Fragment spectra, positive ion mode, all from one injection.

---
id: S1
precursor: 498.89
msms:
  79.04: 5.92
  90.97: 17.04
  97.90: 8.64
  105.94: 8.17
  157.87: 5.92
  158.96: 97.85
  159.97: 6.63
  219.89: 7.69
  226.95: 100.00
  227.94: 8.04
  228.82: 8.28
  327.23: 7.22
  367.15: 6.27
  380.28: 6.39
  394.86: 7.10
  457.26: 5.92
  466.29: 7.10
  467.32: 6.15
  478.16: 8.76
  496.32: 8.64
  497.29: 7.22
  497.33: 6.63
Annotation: Likely inorganic or metal-containing ion. Estimated probability 0.65. Eluted at 713 s.

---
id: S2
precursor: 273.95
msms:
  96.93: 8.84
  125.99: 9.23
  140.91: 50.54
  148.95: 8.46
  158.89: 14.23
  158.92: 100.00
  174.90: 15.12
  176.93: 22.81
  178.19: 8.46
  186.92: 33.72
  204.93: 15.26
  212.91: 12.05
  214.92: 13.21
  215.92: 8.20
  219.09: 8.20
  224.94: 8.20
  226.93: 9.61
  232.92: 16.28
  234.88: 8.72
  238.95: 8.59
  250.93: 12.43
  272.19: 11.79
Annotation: Tentative composition C4H6NO9P2+. Estimated probability 0.53. Eluted at 792 s.

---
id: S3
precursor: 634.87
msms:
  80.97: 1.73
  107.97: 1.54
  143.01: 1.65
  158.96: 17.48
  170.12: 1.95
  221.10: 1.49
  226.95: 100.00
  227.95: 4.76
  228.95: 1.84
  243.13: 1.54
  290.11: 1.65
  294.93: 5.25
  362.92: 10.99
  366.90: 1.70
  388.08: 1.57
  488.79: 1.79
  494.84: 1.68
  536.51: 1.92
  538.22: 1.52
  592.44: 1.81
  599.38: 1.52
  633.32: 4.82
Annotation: Likely inorganic or metal-containing ion. Estimated probability 0.80. Eluted at 787 s.

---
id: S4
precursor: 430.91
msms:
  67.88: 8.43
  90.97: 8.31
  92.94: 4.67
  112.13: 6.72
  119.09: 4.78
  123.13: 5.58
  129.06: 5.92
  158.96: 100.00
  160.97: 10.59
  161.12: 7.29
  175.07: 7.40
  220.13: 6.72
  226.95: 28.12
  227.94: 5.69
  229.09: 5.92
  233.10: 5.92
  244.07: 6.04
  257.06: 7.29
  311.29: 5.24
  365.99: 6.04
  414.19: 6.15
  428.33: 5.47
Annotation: Likely inorganic or metal-containing ion. This scan alone may not settle the call. Estimated probability 0.57. Eluted at 755 s.

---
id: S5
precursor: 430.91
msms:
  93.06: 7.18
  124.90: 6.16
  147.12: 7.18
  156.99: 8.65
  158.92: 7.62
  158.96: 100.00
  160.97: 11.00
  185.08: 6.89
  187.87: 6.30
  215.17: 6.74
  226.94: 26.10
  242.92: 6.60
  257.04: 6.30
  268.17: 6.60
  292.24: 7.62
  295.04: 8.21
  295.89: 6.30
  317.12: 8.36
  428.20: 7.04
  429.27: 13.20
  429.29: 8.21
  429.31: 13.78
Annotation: Likely inorganic or metal-containing ion. This scan alone may not settle the call. Estimated probability 0.74. Eluted at 700 s.

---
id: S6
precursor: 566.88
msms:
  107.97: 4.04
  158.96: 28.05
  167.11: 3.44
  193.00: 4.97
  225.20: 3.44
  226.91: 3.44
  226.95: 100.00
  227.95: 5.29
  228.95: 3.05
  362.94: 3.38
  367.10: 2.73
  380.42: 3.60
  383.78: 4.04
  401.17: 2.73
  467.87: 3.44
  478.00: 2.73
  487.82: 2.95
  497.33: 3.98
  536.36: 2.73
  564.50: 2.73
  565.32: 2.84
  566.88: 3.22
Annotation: Likely inorganic or metal-containing ion. Estimated probability 0.80. Eluted at 726 s.

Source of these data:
Sample origin: Pseudomonas aeruginosa
Acquired on: maXis
Study design: Crude extracts of Pseudomonas aeruginosa clinical isolates were profiled by LC-MS, with PAO1 reference strain runs and blanks included.
This injection: method: maXis; strain: clinical isolate; extract: crude extract
Study: Pseudomonas aeruginosa clinic isolates crude extraction Dataset
MassIVE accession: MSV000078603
